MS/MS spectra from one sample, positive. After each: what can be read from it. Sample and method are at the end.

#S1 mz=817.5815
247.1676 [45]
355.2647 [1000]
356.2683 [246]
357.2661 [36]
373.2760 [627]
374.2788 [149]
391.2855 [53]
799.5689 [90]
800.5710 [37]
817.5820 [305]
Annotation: Best ion formula, uncertain: C48H81O10+. tR 5.7 min.

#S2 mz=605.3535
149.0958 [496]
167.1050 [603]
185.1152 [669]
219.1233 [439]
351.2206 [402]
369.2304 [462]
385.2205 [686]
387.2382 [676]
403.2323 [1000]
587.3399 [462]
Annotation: Precursor loses H2O to 587.3399. tR 5.7 min.

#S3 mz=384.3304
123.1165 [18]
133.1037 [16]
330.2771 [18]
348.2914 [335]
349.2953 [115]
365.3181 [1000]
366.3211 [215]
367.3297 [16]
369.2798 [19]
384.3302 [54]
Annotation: Best ion formula, uncertain: C22H43N2O3+. The selected precursor is its M+1 isotope peak. tR 5.2 min.

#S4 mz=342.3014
252.2691 [118] "C17H34N+ (loss of C3H6O3)"
264.2690 [1000] "C18H34N+ (loss of C2H6O3)"
265.2712 [173]
279.2323 [38]
282.2807 [60]
294.2758 [29]
306.2814 [161]
324.2911 [334] "C20H38NO2+ (loss of H2O)"
325.2932 [96]
326.2700 [28]
Annotation: Likely the lipid Cer 20:1;O2 (C20H39NO3, [M+H]+). tR 8.4 min.

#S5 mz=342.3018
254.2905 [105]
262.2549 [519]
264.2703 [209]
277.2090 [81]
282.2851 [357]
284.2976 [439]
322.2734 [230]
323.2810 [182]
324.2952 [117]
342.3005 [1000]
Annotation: Best ion formula, uncertain: C20H40NO3+. tR 7.8 min.

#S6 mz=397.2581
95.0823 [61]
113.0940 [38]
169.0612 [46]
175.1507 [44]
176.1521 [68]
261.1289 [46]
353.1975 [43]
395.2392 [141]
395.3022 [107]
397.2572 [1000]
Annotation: No annotation. tR 6.1 min.

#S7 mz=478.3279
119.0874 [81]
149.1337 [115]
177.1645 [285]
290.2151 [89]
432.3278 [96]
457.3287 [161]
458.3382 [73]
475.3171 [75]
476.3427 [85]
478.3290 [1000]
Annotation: No annotation. tR 5.3 min.

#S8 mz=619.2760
140.0689 [260] "C5H8N4O+•"
287.1377 [620] "C16H19N2O3+"
289.1597 [381] "C21H21O+"
434.2071 [322] "C25H28N3O4+"
460.1910 [254] "C31H26NO3+"
518.2938 [265]
575.2871 [1000] "C32H39N4O6+ (loss of CO2)"
576.2875 [563]
616.3504 [271]
619.2720 [339] "precursor"
Annotation: Ion C33H39N4O8+, likely [M+H]+ of C33H38N4O8; structure open. Likely class: Tetrapyrroles and derivatives. A better scan would help confirm this. tR 4.5 min.
Ranked candidates for C33H38N4O8 [M+H]+: C=CC1=C(C)C(Cc2[nH]c(C3c4[nH]c(CC5NC(=O)C(C)=C5CCO)c(C)c4C(=O)C3C(=O)O)c(CCC(=O)O)c2C)NC1=O (in silico): 0.13; other: 0.87

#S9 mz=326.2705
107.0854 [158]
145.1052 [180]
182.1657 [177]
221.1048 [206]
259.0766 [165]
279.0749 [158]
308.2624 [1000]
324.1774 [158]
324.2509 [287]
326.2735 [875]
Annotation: Small ions: 107.0854 C8H11+. tR 4.3 min.

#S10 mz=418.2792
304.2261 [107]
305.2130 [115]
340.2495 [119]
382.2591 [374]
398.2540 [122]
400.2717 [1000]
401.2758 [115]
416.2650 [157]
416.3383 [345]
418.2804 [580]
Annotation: Best ion formula, uncertain: C21H40NO7+. A better scan would help confirm this. tR 4.5 min.

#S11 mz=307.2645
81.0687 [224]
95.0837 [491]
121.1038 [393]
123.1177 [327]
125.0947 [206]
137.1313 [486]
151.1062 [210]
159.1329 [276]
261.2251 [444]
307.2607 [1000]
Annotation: Unknown. tR 8.0 min.

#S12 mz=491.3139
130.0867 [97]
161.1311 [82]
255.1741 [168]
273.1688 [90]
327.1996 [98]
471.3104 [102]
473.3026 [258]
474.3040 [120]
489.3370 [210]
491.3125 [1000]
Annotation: Precursor loses H2O to 473.3026. Small ions: 130.0867 C6H12NO2+. tR 5.2 min.

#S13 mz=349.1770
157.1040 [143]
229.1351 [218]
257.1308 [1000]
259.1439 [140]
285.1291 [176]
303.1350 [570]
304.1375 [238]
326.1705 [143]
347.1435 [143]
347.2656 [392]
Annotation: Precursor loses C2H6O to 303.1350. tR 4.1 min.

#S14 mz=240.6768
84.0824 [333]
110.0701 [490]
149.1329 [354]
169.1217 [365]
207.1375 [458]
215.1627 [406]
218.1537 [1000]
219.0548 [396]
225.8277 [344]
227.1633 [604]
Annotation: Not annotated. tR 5.4 min.

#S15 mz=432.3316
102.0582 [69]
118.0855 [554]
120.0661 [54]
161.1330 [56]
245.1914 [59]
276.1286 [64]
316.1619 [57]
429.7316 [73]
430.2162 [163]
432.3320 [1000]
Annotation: Small ions: 161.1330 C12H17+, 120.0661 C4H10NO3+, 118.0855 C5H12NO2+. tR 4.5 min.

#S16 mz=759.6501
177.1634 [56] "C13H21+"
203.1781 [86]
219.1747 [56] "C15H23O+"
233.1912 [64]
247.2067 [58] "C17H27O+"
283.2637 [282] "C18H35O2+"
423.3625 [297]
424.3673 [119]
441.3735 [1000] "C30H49O2+"
442.3784 [351]
Annotation: Best ion formula, uncertain: C48H87O6+. tR 8.6 min.

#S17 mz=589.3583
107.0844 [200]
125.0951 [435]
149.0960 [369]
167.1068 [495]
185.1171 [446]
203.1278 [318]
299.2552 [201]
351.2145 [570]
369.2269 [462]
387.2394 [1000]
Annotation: Small ions: 149.0960 C10H13O+. tR 6.8 min.

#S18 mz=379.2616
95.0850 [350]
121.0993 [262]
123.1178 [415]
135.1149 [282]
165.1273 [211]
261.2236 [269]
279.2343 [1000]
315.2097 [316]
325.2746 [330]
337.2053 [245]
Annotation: Small ions: 165.1273 C11H17O+, 95.0850 C7H11+. tR 7.8 min.

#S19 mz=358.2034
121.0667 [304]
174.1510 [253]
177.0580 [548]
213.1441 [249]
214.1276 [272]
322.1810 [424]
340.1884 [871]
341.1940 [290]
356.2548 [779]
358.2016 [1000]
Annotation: Precursor loses 2 H2O to 322.1810. tR 4.2 min.

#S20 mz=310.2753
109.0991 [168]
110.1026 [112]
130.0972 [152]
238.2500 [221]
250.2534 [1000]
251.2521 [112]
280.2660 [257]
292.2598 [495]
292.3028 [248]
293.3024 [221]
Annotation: Ion formula C19H36NO2+; adduct and structure open. tR 7.8 min.

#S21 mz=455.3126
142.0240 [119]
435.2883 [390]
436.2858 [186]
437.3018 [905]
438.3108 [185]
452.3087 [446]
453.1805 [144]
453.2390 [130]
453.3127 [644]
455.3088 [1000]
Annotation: Precursor loses H2O to 437.3018. tR 4.1 min.

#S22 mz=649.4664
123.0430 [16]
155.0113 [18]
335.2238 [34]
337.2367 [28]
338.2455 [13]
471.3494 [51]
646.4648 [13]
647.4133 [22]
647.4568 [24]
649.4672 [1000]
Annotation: Best ion formula, uncertain: C36H66NaO8+. This ion alone may not settle the call. tR 8.3 min.

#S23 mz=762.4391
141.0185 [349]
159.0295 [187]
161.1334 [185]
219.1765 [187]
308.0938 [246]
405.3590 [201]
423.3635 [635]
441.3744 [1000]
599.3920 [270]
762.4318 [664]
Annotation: Small ions: 141.0185 C6H5O4+. tR 6.1 min.

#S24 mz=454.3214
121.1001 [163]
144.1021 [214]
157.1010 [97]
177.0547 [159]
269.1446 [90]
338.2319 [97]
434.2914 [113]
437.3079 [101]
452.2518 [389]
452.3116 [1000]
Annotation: Small ions: 157.1010 C12H13+, 144.1021 C7H14NO2+. tR 4.8 min.

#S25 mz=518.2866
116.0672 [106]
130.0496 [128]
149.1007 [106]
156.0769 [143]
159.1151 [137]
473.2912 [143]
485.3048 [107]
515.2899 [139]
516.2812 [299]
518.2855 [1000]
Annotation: Best ion formula, uncertain: C23H46NNaO8P+. This ion alone may not settle the call. tR 3.9 min.

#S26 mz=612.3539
184.0767 [52]
220.0348 [48]
274.0693 [59] "C7H17NO8P+"
339.2905 [1000] "C21H39O3+"
340.2946 [246]
558.3171 [138] "C28H49NO8P+ (loss of 3 H2O)"
609.2812 [56]
609.3489 [94]
609.4338 [56]
612.3533 [579] "precursor"
Annotation: Best ion formula, uncertain: C28H55NO11P+. A better scan would help confirm this. tR 7.5 min.

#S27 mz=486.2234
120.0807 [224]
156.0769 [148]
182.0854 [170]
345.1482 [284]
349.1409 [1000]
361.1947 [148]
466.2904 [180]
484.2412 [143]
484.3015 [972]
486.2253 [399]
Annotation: Small ions: 120.0807 C8H10N+. Commonly read as 120.0807 (phenylalanine immonium), though other structures fit. tR 3.8 min.

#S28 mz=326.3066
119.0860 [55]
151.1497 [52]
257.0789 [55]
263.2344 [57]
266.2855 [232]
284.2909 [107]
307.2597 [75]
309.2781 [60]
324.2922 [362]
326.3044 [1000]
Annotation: Ion formula C20H40NO2+; adduct and structure open. tR 8.7 min.

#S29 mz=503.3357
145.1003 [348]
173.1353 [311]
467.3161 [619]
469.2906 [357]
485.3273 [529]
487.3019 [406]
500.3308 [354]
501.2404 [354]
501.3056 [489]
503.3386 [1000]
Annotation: Best ion formula, uncertain: C30H47O6+. A better scan would help confirm this. tR 4.2 min.

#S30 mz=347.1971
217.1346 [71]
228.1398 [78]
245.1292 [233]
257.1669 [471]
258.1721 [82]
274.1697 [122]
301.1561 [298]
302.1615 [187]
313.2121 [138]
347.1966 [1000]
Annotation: Best ion formula, uncertain: C19H27N2O4+. A better scan would help confirm this. tR 4.5 min.

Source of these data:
Organism: Mus musculus
Mass spectrometer: maXis
Preparation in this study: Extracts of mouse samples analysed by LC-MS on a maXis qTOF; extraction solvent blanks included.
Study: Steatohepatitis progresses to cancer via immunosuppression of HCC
